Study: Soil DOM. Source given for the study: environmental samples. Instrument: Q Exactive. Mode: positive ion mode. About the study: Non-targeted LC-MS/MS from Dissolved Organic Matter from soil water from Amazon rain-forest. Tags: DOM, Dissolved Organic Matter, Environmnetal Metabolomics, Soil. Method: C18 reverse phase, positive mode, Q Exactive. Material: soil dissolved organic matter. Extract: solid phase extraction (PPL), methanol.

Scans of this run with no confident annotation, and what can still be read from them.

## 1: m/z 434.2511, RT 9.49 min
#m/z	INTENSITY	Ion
95.0851	17.0	C7H11+
143.0850	16.0	C11H11+
145.1008	16.3	C11H13+
147.0799	27.0	C10H11O+
157.1008	18.8	C12H13+
159.0802	27.8	C11H11O+
171.1165	18.1	C13H15+
173.0954	19.9	C12H13O+
185.0952	17.5	C13H13O+
195.1156	16.1	C15H15+
199.1109	29.9	C14H15O+
211.1116	15.5	C15H15O+
279.1730	26.8
297.1832	100.0	C20H25O2+
Call: Ion formula probably C24H36NO6+.

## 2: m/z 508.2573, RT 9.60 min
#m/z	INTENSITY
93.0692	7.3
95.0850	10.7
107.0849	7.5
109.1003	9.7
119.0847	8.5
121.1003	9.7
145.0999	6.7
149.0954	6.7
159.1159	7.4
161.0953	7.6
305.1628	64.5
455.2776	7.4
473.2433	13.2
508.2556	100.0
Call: Formula candidates: C32H34N3O3+ (score 0.43, explains 88%). Low-mass fragments fit 159.1159 C12H15+, 149.0954 C10H13O+, 121.1003 C9H13+, 119.0847 C9H11+, 109.1003 C8H13+, 107.0849 C8H11+, 95.0850 C7H11+, 93.0692 C7H9+.

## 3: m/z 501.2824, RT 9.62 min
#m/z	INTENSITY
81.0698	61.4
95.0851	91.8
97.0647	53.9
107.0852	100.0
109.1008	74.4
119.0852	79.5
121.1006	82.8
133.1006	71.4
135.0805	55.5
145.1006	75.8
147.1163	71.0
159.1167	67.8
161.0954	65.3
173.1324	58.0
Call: Formula candidates: C29H41O7+ (score 0.86, explains 90%). Assuming C29H41O7+: peaks explained: 173.1324 C13H17+, 161.0954 C11H13O+, 159.1167 C12H15+, 147.1163 C11H15+, 145.1006 C11H13+, 135.0805 C9H11O+, 133.1006 C10H13+, 121.1006 C9H13+, 119.0852 C9H11+, 109.1008 C8H13+, 107.0852 C8H11+, 97.0647 C6H9O+, 95.0851 C7H11+, 81.0698 C6H9+.

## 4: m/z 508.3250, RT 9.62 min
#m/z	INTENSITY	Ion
81.0698	14.7	C6H9+
95.0852	21.1	C7H11+
97.0645	14.5	C6H9O+
107.0849	26.8	C8H11+
109.1007	16.3	C8H13+
119.0848	16.2	C9H11+
121.1006	23.6	C9H13+
133.1008	20.2	C10H13+
149.0953	14.7	C10H13O+
159.1161	17.7	C12H15+
305.1631	100.0
455.2753	18.9
473.2449	19.4
490.2564	20.9
Call: Ion formula probably C28H46NO7+.

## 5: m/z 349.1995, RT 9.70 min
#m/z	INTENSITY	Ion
95.0853	26.2	C7H11+
107.0850	29.3	C8H11+
109.1007	22.5	C8H13+
121.1004	30.3	C9H13+
133.1005	28.8	C10H13+
157.1008	22.1	C12H13+
159.1158	28.9	C12H15+
257.1535	34.5	C17H21O2+
271.1674	34.4	C18H23O2+
289.1780	22.7	C18H25O3+
299.1624	29.6	C19H23O3+
317.1729	41.3	C19H25O4+
331.1884	39.0	C20H27O4+
349.1976	100.0	precursor
Call: C20H29O5+; most likely C20H28O5 as [M+H]+. No structure assigned.

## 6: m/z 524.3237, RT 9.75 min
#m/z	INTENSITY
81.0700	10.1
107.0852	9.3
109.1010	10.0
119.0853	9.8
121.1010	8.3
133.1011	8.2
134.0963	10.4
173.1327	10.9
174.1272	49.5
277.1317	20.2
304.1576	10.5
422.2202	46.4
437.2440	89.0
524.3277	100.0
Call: Formula candidates: C25H52NO6P2+ (score 0.14, explains 96%). Low-mass fragments fit 174.1272 C12H16N+, 134.0963 C9H12N+, 133.1011 C10H13+, 121.1010 C9H13+, 119.0853 C9H11+, 109.1010 C8H13+, 107.0852 C8H11+, 81.0700 C6H9+.

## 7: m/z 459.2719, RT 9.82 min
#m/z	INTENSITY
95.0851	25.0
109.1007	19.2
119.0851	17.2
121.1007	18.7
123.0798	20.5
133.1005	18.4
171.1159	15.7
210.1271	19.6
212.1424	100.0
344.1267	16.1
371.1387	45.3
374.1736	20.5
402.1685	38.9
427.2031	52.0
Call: Ion formula probably C27H39O6+. The call may need more than this one scan.

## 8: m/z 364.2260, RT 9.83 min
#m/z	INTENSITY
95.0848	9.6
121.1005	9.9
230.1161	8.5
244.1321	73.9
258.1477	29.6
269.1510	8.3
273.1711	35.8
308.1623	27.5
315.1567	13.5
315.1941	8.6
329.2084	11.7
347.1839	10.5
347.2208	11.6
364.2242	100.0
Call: Formula candidates: C24H30NO2+ (score 0.80, explains 55%). If right, neutral C24H29NO2, [M+H]+. Assuming C24H30NO2+: main product ions: 308.1623 C20H22NO2+, 258.1477 C16H20NO2+, 244.1321 C15H18NO2+, 230.1161 C14H16NO2+, 121.1005 C9H13+, 95.0848 C7H11+.

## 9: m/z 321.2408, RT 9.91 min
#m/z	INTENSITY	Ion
81.0697	15.5	C6H9+
95.0851	21.2	C7H11+
107.0850	15.6	C8H11+
109.1008	17.7	C8H13+
121.1007	20.1	C9H13+
135.0797	31.4	C9H11O+
163.1472	16.9	C12H19+
243.1734	50.9	C17H23O+
280.1077	61.0
285.2198	35.7	C20H29O+
289.1782	14.8
303.1942	14.9
303.2294	100.0
321.2406	87.0	precursor
Call: [M+H]+ of C20H32O3, probably CC1=CC(=O)CC2C1(C)CCC(C)C2(C)CCC(C)CC(=O)O.
Candidates for C20H32O3 [M+H]+, with the chance of each: CC1=CC(=O)CC2C1(C)CCC(C)C2(C)CCC(C)CC(=O)O (75%) | 6-Oxocativic acid, CC1=CC(=O)C2C(C)(C)CCCC2(C)C1CCC(C)CC(=O)O (5%) | 12,15-Epoxy-13,14-dimethyloctadeca-12,14,16-trienoic acid, CC=Cc1oc(CCCCCCCCCCC(=O)O)c(C)c1C (4%) | none of these (16%)

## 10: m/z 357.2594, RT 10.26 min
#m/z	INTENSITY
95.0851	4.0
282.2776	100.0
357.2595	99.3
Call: The ion is C18H38NaO5+. This ion alone may not settle the call.

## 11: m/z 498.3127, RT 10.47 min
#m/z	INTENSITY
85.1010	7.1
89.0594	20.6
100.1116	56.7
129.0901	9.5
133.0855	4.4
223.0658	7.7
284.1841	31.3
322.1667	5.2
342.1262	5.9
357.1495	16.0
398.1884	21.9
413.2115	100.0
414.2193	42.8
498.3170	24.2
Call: Formula candidates: C29H44N3O2S+ (score 0.21, explains 83%). Low-mass fragments fit 129.0901 C7H13O2+, 100.1116 C6H14N+, 89.0594 C4H9O2+, 85.1010 C6H13+. Possible markers: 89.0594 (polyethylene glycol unit).

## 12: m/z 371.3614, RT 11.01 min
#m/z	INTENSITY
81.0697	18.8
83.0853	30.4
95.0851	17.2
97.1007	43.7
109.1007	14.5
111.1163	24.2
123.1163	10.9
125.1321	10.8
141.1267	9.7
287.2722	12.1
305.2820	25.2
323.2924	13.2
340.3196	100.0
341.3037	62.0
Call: Precursor loses CH5N to 340.3196. Low-mass fragments fit 141.1267 C9H17O+, 125.1321 C9H17+, 123.1163 C9H15+, 111.1163 C8H15+, 109.1007 C8H13+, 97.1007 C7H13+, 95.0851 C7H11+, 83.0853 C6H11+, 81.0697 C6H9+.

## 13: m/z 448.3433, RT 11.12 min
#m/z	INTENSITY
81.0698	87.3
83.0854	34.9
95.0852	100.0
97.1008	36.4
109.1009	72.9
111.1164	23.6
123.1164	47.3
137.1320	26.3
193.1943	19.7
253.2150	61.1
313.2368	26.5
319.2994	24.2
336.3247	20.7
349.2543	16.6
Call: Formula candidates: C24H50NO4S+ (score 0.64, explains 93%). Assuming C24H50NO4S+: fragments: 349.2543 C22H37OS+, 336.3247 C22H42NO+, 313.2368 C18H33O4+, 253.2150 C16H29O2+, 193.1943 C14H25+, 137.1320 C10H17+, 123.1164 C9H15+, 111.1164 C8H15+, 109.1009 C8H13+, 97.1008 C7H13+, 95.0852 C7H11+, 83.0854 C6H11+, 81.0698 C6H9+.

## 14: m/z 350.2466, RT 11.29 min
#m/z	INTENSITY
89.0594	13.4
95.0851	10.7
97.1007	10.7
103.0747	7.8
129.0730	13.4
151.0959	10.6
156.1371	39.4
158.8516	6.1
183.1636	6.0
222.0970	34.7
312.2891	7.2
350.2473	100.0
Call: Low-mass fragments fit 103.0747 C5H11O2+, 97.1007 C7H13+, 95.0851 C7H11+, 89.0594 C4H9O2+. Possible markers: 89.0594 (polyethylene glycol unit).

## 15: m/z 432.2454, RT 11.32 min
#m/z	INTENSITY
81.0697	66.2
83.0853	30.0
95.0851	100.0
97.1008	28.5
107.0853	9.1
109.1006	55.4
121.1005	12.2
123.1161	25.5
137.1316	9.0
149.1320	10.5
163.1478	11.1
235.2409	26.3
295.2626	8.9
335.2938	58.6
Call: Low-mass fragments fit 163.1478 C12H19+, 149.1320 C11H17+, 137.1316 C10H17+, 123.1161 C9H15+, 121.1005 C9H13+, 109.1006 C8H13+, 107.0853 C8H11+, 97.1008 C7H13+, 95.0851 C7H11+, 83.0853 C6H11+, 81.0697 C6H9+.
